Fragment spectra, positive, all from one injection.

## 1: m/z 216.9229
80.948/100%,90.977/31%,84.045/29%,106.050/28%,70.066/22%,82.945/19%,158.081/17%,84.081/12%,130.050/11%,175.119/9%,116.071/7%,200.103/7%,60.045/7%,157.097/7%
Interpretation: Likely salt cluster ion: C2O2ClF3Na3+. A better scan would help confirm this. (p = 0.95). Observed at 0.3 min.

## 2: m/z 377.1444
377.144/100% [precursor],86.097/90% [C5H12N+],280.091/72% [C10H15N3NaO5+ loss of C5H7NO],201.124/60% [C9H17N2O3+],84.081/48% [C5H10N+],70.066/32% [C4H8N+],234.085/27% [C9H13N3NaO3+],262.080/24% [C10H13N3NaO4+],148.061/20% [C5H10NO4+],151.039/20% [C8H7O3+],116.071/19% [C5H10NO2+],215.139/18% [C10H19N2O3+],202.128/18%,130.087/16% [C6H12NO2+]
Interpretation: Best ion formula, uncertain: C15H22N4NaO6+. (p = 0.68). Observed at 0.6 min.
Chance of each structure for C15H22N4O6 [M+Na]+: NC(=O)CCC(NC(=O)C1CCC(=O)N1)C(=O)N1CCCC1C(=O)O (in silico), p=15%; none of these, p=85%

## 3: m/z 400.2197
116.071/100% [C5H10NO2+],70.065/25% [C4H8N+],72.081/21% [C4H10N+],84.045/12% [C4H6NO+],84.081/12% [C5H10N+],129.055/11% [C6H9O3+],111.044/11% [C6H7O2+],240.098/10% [C10H14N3O4+],155.011/10%,129.066/9% [C5H9N2O2+],307.130/8% [C15H19N2O5+ loss of C2H11N3O],86.097/8% [C5H12N+],268.104/7% [C10H14N5O4+],227.103/7% [C10H15N2O4+]
Interpretation: Best ion formula, uncertain: C17H30N5O6+. (p = 0.70). Observed at 0.6 min.

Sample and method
Organism: Mus musculus
Instrument: Q Exactive
Study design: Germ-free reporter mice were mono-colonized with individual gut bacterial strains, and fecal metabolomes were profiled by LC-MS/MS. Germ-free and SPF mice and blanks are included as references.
Material: feces
Treatment: mono-colonized with Bacteroides ovatus
Data set: Mono-Colonized GF Reporter Mice
